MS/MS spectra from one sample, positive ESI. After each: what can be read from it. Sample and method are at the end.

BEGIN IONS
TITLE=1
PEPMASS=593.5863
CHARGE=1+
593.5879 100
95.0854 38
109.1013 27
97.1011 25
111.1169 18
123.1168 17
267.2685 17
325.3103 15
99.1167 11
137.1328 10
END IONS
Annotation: Candidate ion formulas, none certain: C39H77O3+ 0.79. If right, neutral C39H76O3, [M+H]+. If C39H77O3+: fragment formulas: 325.3103 C21H41O2+, 267.2685 C18H35O+, 137.1328 C10H17+, 123.1168 C9H15+, 111.1169 C8H15+, 109.1013 C8H13+, 99.1167 C7H15+, 97.1011 C7H13+, 95.0854 C7H11+. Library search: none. Retention 31.3 min.

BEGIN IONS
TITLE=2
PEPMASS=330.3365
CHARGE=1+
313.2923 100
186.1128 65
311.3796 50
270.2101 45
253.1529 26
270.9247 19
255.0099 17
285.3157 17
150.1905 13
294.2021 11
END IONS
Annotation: Ion formula probably C20H44NO2+. Some main peaks are unassigned, so the spectrum may be mixed. Retention 31.3 min.

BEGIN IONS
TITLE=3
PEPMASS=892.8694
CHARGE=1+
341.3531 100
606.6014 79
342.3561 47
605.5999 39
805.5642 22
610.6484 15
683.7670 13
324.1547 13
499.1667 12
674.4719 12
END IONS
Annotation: Ion formula probably C57H114NO5+. This scan alone may not settle the call. Retention 31.3 min.

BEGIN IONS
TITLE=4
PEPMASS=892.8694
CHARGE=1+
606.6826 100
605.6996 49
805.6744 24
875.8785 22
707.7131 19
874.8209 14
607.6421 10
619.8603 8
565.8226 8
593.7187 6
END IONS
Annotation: Ion formula probably C57H114NO5+. Retention 31.3 min.

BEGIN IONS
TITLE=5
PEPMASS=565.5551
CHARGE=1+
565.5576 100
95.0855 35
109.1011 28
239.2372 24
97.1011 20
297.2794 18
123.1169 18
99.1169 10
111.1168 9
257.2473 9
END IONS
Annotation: Candidate ion formulas, none certain: C37H73O3+ 0.77. If right, neutral C37H72O3, [M+H]+. If C37H73O3+: fragments: 297.2794 C19H37O2+, 257.2473 C16H33O2+, 239.2372 C16H31O+, 123.1169 C9H15+, 111.1168 C8H15+, 109.1011 C8H13+, 99.1169 C7H15+, 97.1011 C7H13+, 95.0855 C7H11+. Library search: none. Retention 31.4 min.

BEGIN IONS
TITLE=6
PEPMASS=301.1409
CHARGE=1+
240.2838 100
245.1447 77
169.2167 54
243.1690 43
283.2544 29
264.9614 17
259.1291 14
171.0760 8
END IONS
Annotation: Ion formula probably C16H22NaO4+. This scan alone may not settle the call. Some main peaks are unassigned, so the spectrum may be mixed. Retention 31.4 min.

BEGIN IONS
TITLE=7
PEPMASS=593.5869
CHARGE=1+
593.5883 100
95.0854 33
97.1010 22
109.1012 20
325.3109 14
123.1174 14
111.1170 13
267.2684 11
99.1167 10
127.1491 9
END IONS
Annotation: Candidate ion formulas, none certain: C39H77O3+ 0.70. If right, neutral C39H76O3, [M+H]+. If C39H77O3+: fragment formulas: 325.3109 C21H41O2+, 267.2684 C18H35O+, 127.1491 C9H19+, 123.1174 C9H15+, 111.1170 C8H15+, 109.1012 C8H13+, 99.1167 C7H15+, 97.1010 C7H13+, 95.0854 C7H11+. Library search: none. Retention 31.4 min.

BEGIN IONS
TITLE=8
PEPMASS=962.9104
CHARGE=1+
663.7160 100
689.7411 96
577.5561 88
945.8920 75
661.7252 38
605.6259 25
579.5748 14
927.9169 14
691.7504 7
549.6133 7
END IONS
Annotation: Ion formula probably C61H120NO6+. Likely class: Glycerolipids. Retention 31.5 min.
Peaks:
- 577.5561 C38H73O3+
- 605.6259 C41H81O2+
- 661.7252 C46H93O+

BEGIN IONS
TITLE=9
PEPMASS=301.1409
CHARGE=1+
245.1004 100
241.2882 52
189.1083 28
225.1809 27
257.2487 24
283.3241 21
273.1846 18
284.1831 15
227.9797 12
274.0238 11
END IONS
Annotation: Ion formula probably C16H22NaO4+. This scan alone may not settle the call. Retention 31.6 min.

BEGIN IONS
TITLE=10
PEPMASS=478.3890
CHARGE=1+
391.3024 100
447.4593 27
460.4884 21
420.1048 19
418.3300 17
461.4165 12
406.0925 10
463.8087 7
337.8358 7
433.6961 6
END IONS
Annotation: Ion formula probably C29H52NO4+. Some main peaks are unassigned, so the spectrum may be mixed. Retention 31.8 min.

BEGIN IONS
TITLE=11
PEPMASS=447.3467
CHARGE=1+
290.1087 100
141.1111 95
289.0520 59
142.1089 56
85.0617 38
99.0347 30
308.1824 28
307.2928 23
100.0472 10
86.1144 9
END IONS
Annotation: Ion formula probably C28H47O4+. Some main peaks are unassigned, so the spectrum may be mixed. Retention 31.8 min.

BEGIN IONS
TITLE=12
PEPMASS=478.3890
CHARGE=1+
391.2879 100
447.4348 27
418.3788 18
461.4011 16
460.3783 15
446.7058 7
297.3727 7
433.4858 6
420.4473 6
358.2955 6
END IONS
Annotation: Ion formula probably C29H52NO4+. Retention 31.9 min.

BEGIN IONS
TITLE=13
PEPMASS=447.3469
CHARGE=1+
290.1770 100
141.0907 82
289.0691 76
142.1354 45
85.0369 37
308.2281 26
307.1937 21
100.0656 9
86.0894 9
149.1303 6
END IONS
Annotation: Ion formula probably C28H47O4+. Some main peaks are unassigned, so the spectrum may be mixed. Retention 32.0 min.

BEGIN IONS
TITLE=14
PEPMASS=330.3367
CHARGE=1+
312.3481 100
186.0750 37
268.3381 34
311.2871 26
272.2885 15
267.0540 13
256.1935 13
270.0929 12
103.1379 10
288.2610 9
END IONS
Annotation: Ion formula probably C20H44NO2+. This scan alone may not settle the call. Retention 32.1 min.

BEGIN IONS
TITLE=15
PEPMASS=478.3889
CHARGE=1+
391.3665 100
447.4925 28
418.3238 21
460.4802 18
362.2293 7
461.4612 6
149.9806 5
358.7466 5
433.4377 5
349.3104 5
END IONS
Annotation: Ion formula probably C29H52NO4+. This scan alone may not settle the call. Retention 32.1 min.

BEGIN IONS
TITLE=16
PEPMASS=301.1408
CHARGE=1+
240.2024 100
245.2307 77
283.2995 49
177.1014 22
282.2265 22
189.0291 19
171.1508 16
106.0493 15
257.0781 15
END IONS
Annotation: Ion formula probably C16H22NaO4+. This scan alone may not settle the call. Some main peaks are unassigned, so the spectrum may be mixed. Retention 32.2 min.

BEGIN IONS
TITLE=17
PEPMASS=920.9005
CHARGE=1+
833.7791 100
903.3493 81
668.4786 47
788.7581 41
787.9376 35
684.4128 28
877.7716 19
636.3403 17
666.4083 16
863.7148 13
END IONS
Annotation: Ion formula probably C59H118NO5+. This scan alone may not settle the call. Retention 32.4 min.

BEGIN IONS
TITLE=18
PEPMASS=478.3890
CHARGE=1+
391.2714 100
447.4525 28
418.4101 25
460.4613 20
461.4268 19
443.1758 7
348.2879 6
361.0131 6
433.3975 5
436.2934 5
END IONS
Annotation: Ion formula probably C29H52NO4+. Retention 32.4 min.

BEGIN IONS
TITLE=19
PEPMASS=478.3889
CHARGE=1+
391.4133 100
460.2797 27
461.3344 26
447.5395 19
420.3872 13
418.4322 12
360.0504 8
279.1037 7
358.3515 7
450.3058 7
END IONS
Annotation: Ion formula probably C29H52NO4+. Some main peaks are unassigned, so the spectrum may be mixed. Retention 32.6 min.

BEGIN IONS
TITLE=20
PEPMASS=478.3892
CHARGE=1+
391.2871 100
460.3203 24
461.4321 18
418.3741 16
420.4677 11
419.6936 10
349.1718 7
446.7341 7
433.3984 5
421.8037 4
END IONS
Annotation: Ion formula probably C29H52NO4+. This scan alone may not settle the call. Retention 32.7 min.

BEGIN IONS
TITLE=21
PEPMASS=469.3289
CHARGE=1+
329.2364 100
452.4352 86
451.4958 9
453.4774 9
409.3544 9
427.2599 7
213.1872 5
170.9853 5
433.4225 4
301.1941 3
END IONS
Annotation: Ion formula probably C28H46NaO4+. Another ion of the same compound would help confirm this. Retention 32.8 min.

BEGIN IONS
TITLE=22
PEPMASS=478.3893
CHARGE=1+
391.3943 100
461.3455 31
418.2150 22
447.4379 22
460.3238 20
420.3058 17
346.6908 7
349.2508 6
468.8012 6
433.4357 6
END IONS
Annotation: Ion formula probably C29H52NO4+. Retention 32.9 min.

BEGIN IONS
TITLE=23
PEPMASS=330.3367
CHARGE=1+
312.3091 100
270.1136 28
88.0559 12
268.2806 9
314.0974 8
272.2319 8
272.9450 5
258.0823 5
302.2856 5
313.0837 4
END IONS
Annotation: Ion formula probably C20H44NO2+. Some main peaks are unassigned, so the spectrum may be mixed. Retention 33.0 min.

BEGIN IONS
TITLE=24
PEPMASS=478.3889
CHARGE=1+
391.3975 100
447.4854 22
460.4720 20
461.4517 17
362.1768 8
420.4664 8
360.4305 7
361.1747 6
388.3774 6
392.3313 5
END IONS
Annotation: Ion formula probably C29H52NO4+. Some main peaks are unassigned, so the spectrum may be mixed. Retention 33.1 min.

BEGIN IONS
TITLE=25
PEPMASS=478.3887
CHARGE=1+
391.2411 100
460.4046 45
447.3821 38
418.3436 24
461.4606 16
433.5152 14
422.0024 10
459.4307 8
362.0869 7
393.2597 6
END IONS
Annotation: Ion formula probably C29H52NO4+. Some main peaks are unassigned, so the spectrum may be mixed. Retention 33.2 min.

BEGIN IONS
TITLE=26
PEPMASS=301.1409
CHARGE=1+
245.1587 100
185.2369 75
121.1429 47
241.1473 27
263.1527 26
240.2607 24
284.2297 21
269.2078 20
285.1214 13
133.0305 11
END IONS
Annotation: The ion is C16H22NaO4+. This scan alone may not settle the call. Some main peaks are unassigned, so the spectrum may be mixed. Retention 33.5 min.

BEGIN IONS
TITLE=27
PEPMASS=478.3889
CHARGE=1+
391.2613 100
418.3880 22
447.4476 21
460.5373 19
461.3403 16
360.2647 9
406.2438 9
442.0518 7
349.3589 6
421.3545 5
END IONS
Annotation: Ion formula probably C29H52NO4+. This scan alone may not settle the call. Some main peaks are unassigned, so the spectrum may be mixed. Retention 33.5 min.

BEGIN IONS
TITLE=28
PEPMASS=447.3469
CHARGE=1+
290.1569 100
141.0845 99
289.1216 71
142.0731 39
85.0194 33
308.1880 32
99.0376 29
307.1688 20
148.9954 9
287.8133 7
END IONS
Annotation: Ion formula probably C28H47O4+. This scan alone may not settle the call. Some main peaks are unassigned, so the spectrum may be mixed. Retention 33.6 min.

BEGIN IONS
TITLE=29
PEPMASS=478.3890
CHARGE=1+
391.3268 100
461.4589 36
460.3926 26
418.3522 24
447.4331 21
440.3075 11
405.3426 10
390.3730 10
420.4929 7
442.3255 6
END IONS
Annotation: Ion formula probably C29H52NO4+. This scan alone may not settle the call. Retention 33.7 min.

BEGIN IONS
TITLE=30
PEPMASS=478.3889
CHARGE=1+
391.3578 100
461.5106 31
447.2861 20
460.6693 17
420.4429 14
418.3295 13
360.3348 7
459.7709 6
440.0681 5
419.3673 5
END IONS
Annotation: Ion formula probably C29H52NO4+. Retention 33.8 min.
Peaks:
- 391.3578 C26H47O2+ (C3H5NO2 lost)
Candidates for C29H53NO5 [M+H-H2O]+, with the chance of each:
- Orlistat, CCCCCCCCCCCC(CC1OC(=O)C1CCCCCC)OC(=O)C(CC(C)C)NC=O 0.28
- other 0.72

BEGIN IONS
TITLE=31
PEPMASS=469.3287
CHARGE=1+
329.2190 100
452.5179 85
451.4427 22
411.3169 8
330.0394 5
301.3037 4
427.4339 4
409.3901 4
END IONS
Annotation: Ion formula probably C28H46NaO4+. Another ion of the same compound would help confirm this. Retention 33.9 min.

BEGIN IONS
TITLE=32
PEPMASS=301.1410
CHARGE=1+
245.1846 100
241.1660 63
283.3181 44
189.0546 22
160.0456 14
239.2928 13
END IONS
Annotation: Ion formula probably C16H22NaO4+. This scan alone may not settle the call. Retention 33.9 min.

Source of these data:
Sample origin: Homo sapiens
Acquired on: LTQ Orbitrap Velos
Run details: genotype: empty vector control; strain: HEK293T cell line; material: cultured cells (lipid extract); method: positive ion mode lipidomics, LC-MS/MS
Project: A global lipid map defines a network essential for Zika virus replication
